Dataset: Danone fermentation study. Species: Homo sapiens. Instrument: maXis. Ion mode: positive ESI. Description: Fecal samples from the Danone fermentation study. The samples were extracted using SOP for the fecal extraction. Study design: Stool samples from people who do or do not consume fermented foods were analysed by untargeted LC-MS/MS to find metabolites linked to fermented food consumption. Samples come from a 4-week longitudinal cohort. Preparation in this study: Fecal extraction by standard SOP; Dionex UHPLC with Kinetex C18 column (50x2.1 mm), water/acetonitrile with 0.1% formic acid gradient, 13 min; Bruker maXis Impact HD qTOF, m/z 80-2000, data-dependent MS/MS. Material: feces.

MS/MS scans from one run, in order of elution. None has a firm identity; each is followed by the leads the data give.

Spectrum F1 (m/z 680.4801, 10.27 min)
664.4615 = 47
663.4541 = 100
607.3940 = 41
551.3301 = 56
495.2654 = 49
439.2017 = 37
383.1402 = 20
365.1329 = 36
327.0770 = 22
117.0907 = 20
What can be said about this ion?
Losses from the precursor: NH3 to 663.4541. Main product ions: 663.4541 C42H64O4P+, 607.3940 C38H56O4P+, 551.3301 C34H48O4P+, 495.2654 C30H40O4P+, 439.2017 C26H32O4P+, 327.0770 C18H16O4P+. Likely Tris(2,4-di-tert-butylphenyl)phosphate, CC(C)(C)c1ccc(OP(=O)(Oc2ccc(C(C)(C)C)cc2C(C)(C)C)Oc2ccc(C(C)(C)C)cc2C(C)(C)C)c(C(C)(C)C)c1 (C42H63O4P, [M+NH4]+). Class: Organic phosphoric acids and derivatives. Estimated probability 0.76.
Candidates for C42H63O4P [M+NH4]+, with the chance of each: Tris(2,4-di-tert-butylphenyl)phosphate, CC(C)(C)c1ccc(OP(=O)(Oc2ccc(C(C)(C)C)cc2C(C)(C)C)Oc2ccc(C(C)(C)C)cc2C(C)(C)C)c(C(C)(C)C)c1 76% | something else 24%

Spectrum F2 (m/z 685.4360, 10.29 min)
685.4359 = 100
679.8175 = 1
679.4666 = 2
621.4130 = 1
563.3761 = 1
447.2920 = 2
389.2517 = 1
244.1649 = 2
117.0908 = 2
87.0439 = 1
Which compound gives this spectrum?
Best ion formula, uncertain: C42H63NaO4P+. Another ion of the same compound would help confirm this.

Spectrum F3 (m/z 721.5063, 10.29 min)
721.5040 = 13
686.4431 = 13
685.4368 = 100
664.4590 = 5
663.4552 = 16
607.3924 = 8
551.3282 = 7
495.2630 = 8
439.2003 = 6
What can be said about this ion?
Best ion formula, uncertain: C44H70N2O4P+. Another ion of the same compound would help confirm this. Much of the strong signal is not assigned to this ion.

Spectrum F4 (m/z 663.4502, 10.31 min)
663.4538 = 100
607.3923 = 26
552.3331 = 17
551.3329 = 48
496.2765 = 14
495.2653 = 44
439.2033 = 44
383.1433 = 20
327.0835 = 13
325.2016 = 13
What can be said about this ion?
Ion formula C42H64O4P+; adduct and structure open. A better scan would help confirm this.

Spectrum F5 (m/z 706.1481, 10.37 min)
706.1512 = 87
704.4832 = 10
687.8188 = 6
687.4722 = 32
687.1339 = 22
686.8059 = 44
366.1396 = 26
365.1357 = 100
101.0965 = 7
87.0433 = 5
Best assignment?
Small ions: 101.0965 C6H13O+, 87.0433 C4H7O2+.

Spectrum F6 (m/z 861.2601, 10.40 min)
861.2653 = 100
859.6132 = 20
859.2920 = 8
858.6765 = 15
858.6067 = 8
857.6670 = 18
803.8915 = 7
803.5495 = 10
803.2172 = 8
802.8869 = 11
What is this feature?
Unassigned.

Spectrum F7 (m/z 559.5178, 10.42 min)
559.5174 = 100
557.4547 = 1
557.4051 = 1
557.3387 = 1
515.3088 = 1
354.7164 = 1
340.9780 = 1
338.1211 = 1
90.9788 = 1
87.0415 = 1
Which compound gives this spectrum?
Ion formula C34H68N2NaO2+; adduct and structure open. Another ion of the same compound would help confirm this.

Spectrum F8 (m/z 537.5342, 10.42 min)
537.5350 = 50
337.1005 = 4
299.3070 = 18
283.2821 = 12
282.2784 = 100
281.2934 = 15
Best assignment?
[M+H]+ of C34H68N2O2; a weak lead is N-[2-(hexadecanoylamino)ethyl]hexadecanamide, CCCCCCCCCCCCCCCC(=O)NCCNC(=O)CCCCCCCCCCCCCCC or something close to it. A better scan would help confirm this. Estimated probability 0.70.
Candidates for C34H68N2O2 [M+H]+, with the chance of each: N-[2-(hexadecanoylamino)ethyl]hexadecanamide, CCCCCCCCCCCCCCCC(=O)NCCNC(=O)CCCCCCCCCCCCCCC 70% | something else 30%

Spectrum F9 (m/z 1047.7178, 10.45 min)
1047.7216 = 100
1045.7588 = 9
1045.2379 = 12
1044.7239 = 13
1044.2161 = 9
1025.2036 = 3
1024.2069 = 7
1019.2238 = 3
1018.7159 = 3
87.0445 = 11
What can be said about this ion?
Small ions: 87.0445 C4H7O2+.

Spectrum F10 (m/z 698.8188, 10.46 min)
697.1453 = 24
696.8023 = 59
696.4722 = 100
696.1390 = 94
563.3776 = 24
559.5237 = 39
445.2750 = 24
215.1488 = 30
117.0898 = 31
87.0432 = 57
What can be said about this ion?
Small ions: 87.0432 C4H7O2+.

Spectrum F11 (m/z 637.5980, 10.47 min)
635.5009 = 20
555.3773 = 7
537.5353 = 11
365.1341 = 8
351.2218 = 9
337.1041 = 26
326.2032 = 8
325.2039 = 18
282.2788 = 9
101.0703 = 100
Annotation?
Reads as inorganic or metal-containing ion. A better scan would help confirm this. Estimated probability 0.77.

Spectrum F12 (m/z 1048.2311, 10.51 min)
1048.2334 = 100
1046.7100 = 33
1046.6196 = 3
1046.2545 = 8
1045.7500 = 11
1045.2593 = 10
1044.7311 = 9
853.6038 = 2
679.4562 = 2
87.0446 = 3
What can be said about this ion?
Small ions: 87.0446 C4H7O2+.

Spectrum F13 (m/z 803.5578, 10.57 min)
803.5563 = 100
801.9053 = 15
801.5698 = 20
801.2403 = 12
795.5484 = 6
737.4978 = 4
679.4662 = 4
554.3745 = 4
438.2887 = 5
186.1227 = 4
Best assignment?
No annotation.

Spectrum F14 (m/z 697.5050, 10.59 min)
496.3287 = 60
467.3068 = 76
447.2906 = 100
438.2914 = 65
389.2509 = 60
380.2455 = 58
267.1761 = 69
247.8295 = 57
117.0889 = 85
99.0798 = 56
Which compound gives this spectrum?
No annotation.

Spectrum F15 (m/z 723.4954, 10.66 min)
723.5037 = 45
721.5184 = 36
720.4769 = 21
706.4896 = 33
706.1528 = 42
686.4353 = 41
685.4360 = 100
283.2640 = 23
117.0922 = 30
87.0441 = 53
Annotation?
Small ions: 87.0441 C4H7O2+.

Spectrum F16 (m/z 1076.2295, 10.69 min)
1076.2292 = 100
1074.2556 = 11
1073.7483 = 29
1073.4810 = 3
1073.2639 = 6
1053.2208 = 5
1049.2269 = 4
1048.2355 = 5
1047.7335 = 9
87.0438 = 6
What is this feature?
Losses from the precursor: CO to 1048.2355. Small ions: 87.0438 C4H7O2+.

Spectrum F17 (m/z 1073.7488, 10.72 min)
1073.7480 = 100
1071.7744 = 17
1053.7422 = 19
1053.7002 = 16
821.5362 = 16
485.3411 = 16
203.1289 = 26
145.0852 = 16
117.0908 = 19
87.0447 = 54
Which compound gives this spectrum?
Losses from the precursor: HF to 1053.7422. Small ions: 87.0447 C4H7O2+.

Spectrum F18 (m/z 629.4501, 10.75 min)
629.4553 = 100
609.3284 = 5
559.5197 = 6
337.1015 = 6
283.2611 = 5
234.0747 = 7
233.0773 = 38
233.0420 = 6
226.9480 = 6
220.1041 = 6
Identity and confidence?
Best ion formula, uncertain: C37H61N2O6+. A better scan would help confirm this.

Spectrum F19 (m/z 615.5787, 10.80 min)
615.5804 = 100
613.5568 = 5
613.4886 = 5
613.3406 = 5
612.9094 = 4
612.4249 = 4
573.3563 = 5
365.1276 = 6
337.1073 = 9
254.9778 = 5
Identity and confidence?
Best ion formula, uncertain: C38H76N2NaO2+. Another ion of the same compound would help confirm this.

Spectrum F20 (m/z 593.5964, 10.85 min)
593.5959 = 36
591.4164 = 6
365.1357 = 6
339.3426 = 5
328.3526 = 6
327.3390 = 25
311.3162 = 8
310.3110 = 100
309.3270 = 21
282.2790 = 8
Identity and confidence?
[M+H]+ of C38H76N2O2; a weak lead is CCCCCCCCCCCCCCCCCC(=O)NCCNC(=O)CCCCCCCCCCCCCCCCC or something close to it. A better scan would help confirm this. Estimated probability 0.64.
Candidates for C38H76N2O2 [M+H]+, with the chance of each: CCCCCCCCCCCCCCCCCC(=O)NCCNC(=O)CCCCCCCCCCCCCCCCC 64% | CC(C)CCCCCCCCCCCCCCC(=O)NCCNC(=O)CCCCCCCCCCCCCCC(C)C 4% | something else 32%

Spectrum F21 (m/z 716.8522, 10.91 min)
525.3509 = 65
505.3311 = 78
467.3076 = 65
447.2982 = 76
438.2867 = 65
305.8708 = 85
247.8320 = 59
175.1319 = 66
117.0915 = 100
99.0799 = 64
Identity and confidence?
Small ions: 117.0915 C6H13O2+.

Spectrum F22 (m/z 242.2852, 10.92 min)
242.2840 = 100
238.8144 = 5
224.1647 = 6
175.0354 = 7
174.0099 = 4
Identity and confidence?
Best ion formula, uncertain: C16H36N+. A better scan would help confirm this.

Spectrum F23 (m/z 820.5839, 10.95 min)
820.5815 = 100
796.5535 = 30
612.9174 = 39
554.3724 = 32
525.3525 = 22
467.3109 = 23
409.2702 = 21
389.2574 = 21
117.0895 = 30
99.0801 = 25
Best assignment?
Main product ions: 467.3109 C23H48O7P+, 99.0801 C6H11O+. Best ion formula, uncertain: C47H83NO8P+.

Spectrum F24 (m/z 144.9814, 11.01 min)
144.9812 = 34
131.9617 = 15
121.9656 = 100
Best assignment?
Reads as inorganic or metal-containing ion. Estimated probability 0.80.

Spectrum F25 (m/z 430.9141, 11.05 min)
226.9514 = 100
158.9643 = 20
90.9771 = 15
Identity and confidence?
Reads as inorganic or metal-containing ion. Estimated probability 0.80.

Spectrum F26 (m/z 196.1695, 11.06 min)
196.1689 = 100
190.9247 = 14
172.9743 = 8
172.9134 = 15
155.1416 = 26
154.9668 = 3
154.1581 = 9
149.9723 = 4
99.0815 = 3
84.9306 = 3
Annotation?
Losses from the precursor: C2H2O to 154.1581. Best ion formula, uncertain: C12H22NO+.

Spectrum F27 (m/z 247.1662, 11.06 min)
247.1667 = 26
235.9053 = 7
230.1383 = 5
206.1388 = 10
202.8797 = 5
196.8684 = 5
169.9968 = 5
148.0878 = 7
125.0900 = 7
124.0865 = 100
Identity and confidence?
Ion formula C12H19N6+; adduct and structure open. A better scan would help confirm this. Estimated probability 0.97.

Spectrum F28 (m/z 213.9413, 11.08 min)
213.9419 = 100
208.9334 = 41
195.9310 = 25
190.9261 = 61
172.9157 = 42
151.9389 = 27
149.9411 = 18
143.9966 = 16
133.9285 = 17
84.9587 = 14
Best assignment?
Reads as inorganic or metal-containing ion. Estimated probability 0.65.

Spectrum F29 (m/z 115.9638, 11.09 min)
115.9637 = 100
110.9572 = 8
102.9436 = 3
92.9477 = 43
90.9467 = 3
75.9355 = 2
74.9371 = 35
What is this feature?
Reads as inorganic or metal-containing ion. Estimated probability 0.80.

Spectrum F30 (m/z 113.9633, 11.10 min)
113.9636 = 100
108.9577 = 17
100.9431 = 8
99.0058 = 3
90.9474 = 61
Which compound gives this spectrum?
Reads as inorganic or metal-containing ion. Estimated probability 0.80.
